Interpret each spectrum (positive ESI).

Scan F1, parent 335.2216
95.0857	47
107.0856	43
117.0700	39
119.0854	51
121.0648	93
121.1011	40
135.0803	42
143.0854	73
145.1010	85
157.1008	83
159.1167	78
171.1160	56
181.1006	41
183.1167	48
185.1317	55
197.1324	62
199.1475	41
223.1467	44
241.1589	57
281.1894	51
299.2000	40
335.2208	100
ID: Fragments with one fitting formula: 159.1167 C12H15+, 157.1008 C12H13+, 145.1010 C11H13+, 143.0854 C11H11+, 135.0803 C9H11O+, 121.0648 C8H9O+, 119.0854 C9H11+, 117.0700 C9H9+, 107.0856 C8H11+, 95.0857 C7H11+. No formula scored well. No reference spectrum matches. It comes off at 185 s.

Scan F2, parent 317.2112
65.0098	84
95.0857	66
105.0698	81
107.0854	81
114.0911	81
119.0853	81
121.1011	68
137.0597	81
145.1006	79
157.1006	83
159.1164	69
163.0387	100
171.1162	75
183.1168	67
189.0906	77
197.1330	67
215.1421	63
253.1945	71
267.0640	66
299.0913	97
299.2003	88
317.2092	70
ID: Fragments with one fitting formula: 159.1164 C12H15+, 119.0853 C9H11+, 107.0854 C8H11+, 105.0698 C8H9+, 95.0857 C7H11+. No formula scored well. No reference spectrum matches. It comes off at 186 s.

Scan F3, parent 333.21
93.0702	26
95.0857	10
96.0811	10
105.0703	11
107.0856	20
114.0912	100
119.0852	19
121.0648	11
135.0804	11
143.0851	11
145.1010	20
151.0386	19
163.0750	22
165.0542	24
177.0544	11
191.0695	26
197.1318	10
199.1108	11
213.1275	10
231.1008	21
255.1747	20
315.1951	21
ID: Fragments with one fitting formula: 145.1010 C11H13+, 121.0648 C8H9O+, 119.0852 C9H11+, 114.0912 C6H12NO+, 107.0856 C8H11+, 105.0703 C8H9+, 96.0811 C6H10N+, 95.0857 C7H11+, 93.0702 C7H9+. No formula scored well. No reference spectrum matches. It comes off at 187 s.

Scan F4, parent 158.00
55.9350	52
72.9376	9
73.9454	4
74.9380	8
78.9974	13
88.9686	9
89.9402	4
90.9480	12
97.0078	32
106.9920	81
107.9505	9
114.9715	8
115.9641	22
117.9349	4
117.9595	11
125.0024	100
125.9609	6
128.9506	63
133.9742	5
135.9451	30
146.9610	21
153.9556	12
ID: Reads as inorganic or metal-containing ion. It comes off at 187 s.

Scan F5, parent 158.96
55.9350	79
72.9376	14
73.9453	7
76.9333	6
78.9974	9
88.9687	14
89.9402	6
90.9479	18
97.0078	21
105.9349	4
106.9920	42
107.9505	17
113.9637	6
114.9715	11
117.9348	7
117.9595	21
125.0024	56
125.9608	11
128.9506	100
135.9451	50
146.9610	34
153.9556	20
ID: Reads as inorganic or metal-containing ion. It comes off at 188 s.

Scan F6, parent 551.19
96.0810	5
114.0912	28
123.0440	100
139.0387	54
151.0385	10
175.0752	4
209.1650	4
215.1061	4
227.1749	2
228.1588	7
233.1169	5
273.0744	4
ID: Fragments with one fitting formula: 123.0440 C7H7O2+, 114.0912 C6H12NO+, 96.0810 C6H10N+. No formula scored well. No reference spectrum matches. It comes off at 188 s.

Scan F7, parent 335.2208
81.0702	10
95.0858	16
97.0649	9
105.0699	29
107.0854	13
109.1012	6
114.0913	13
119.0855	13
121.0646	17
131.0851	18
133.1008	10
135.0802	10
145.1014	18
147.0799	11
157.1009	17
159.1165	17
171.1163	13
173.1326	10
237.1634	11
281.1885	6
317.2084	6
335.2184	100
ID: Fragments with one fitting formula: 173.1326 C13H17+, 159.1165 C12H15+, 157.1009 C12H13+, 145.1014 C11H13+, 133.1008 C10H13+, 131.0851 C10H11+, 121.0646 C8H9O+, 119.0855 C9H11+, 114.0913 C6H12NO+, 109.1012 C8H13+, 107.0854 C8H11+, 105.0699 C8H9+, 97.0649 C6H9O+, 95.0858 C7H11+, 81.0702 C6H9+. No formula scored well. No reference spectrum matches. It comes off at 189 s.

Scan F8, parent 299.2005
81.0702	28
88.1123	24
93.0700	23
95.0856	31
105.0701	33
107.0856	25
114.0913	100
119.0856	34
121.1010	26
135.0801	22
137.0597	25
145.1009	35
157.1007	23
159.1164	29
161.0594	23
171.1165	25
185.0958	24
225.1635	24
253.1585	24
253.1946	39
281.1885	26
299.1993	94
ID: Fragments with one fitting formula: 171.1165 C13H15+, 159.1164 C12H15+, 145.1009 C11H13+, 119.0856 C9H11+, 107.0856 C8H11+, 105.0701 C8H9+, 95.0856 C7H11+, 93.0700 C7H9+, 88.1123 C5H14N+, 81.0702 C6H9+. No formula scored well. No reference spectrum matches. It comes off at 189 s.

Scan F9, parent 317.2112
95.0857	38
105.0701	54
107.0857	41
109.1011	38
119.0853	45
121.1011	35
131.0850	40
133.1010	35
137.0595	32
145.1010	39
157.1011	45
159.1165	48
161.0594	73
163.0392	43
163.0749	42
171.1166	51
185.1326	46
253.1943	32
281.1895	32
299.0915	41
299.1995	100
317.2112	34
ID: Fragments with one fitting formula: 171.1166 C13H15+, 159.1165 C12H15+, 157.1011 C12H13+, 145.1010 C11H13+, 133.1010 C10H13+, 119.0853 C9H11+, 109.1011 C8H13+, 107.0857 C8H11+, 105.0701 C8H9+, 95.0857 C7H11+. No formula scored well. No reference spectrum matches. It comes off at 190 s.

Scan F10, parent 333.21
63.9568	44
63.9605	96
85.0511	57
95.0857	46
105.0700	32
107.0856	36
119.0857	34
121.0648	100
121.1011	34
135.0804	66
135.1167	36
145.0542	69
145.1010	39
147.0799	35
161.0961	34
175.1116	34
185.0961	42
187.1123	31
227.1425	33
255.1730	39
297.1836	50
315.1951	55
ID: Fragments with one fitting formula: 145.1010 C11H13+, 135.1167 C10H15+, 121.0648 C8H9O+, 119.0857 C9H11+, 107.0856 C8H11+, 105.0700 C8H9+, 95.0857 C7H11+. No formula scored well. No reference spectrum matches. It comes off at 191 s.

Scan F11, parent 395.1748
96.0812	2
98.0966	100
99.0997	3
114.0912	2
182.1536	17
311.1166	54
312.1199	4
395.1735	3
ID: Fragments with one fitting formula: 98.0966 C6H12N+. No formula scored well. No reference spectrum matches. It comes off at 191 s.

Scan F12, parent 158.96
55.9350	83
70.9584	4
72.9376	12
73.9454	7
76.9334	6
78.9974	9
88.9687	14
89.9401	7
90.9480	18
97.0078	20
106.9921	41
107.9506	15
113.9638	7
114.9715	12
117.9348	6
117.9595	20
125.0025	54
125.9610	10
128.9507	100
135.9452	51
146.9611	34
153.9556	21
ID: Reads as inorganic or metal-containing ion. It comes off at 191 s.

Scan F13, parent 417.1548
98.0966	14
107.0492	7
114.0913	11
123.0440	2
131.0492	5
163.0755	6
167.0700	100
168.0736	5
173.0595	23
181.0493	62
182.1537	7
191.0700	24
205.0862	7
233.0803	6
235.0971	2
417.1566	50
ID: Fragments with one fitting formula: 114.0913 C6H12NO+, 107.0492 C7H7O+, 98.0966 C6H12N+. No formula scored well. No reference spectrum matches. It comes off at 191 s.

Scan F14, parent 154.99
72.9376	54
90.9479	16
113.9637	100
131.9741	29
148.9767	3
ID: Reads as inorganic or metal-containing ion. It comes off at 192 s.

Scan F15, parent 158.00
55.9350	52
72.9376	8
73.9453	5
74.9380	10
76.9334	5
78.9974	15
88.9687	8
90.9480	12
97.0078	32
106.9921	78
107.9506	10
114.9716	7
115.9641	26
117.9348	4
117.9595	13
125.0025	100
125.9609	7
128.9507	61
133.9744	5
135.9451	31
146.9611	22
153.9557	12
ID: Reads as inorganic or metal-containing ion. It comes off at 192 s.

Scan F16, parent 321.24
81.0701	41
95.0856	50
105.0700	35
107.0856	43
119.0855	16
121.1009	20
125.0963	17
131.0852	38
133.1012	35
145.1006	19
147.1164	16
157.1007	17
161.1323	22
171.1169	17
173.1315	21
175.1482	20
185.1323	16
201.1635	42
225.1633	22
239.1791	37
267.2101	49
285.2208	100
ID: Fragments with one fitting formula: 125.0963 C8H13O+, 119.0855 C9H11+, 107.0856 C8H11+, 105.0700 C8H9+, 95.0856 C7H11+, 81.0701 C6H9+. No formula scored well. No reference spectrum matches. It comes off at 192 s.

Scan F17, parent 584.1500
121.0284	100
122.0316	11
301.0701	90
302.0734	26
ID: Ion formula probably C29H27O13+. What was isolated is the M+1 isotope of that ion. It comes off at 193 s.

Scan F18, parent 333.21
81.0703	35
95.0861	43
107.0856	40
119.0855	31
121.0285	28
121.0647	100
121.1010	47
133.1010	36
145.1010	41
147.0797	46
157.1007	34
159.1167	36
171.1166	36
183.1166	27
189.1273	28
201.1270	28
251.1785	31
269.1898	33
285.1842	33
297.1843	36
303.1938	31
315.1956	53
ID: Fragments with one fitting formula: 171.1166 C13H15+, 159.1167 C12H15+, 145.1010 C11H13+, 133.1010 C10H13+, 121.0647 C8H9O+, 119.0855 C9H11+, 107.0856 C8H11+, 95.0861 C7H11+, 81.0703 C6H9+. No formula scored well. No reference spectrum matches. It comes off at 194 s.

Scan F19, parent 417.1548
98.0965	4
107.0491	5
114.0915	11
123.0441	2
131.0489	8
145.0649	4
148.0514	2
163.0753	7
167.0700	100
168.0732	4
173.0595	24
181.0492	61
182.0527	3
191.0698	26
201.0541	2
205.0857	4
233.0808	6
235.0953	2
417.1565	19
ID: Fragments with one fitting formula: 114.0915 C6H12NO+. No formula scored well. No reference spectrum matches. It comes off at 195 s.

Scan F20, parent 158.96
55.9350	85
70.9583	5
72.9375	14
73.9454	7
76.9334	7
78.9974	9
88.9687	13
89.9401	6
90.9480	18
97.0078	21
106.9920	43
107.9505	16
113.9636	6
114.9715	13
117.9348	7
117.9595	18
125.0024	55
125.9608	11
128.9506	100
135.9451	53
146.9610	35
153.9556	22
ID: Reads as inorganic or metal-containing ion. It comes off at 195 s.

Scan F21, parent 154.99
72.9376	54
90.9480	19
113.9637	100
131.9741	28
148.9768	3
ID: Reads as inorganic or metal-containing ion. It comes off at 195 s.

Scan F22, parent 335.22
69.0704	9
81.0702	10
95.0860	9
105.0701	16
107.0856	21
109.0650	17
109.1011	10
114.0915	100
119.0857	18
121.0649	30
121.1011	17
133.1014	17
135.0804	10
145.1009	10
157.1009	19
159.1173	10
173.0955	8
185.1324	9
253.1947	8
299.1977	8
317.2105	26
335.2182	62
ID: Fragments with one fitting formula: 157.1009 C12H13+, 145.1009 C11H13+, 135.0804 C9H11O+, 133.1014 C10H13+, 121.0649 C8H9O+, 119.0857 C9H11+, 114.0915 C6H12NO+, 109.1011 C8H13+, 109.0650 C7H9O+, 107.0856 C8H11+, 105.0701 C8H9+, 95.0860 C7H11+, 81.0702 C6H9+, 69.0704 C5H9+. No formula scored well. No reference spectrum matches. It comes off at 196 s.

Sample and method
Organism: Euphorbiaceae
MS platform: Q-Exactive Plus
Preparation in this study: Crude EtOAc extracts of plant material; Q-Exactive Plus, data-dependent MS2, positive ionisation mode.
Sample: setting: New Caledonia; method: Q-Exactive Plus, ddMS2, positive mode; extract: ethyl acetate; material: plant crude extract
Project: New Caledonian Euphorbiaceae part1
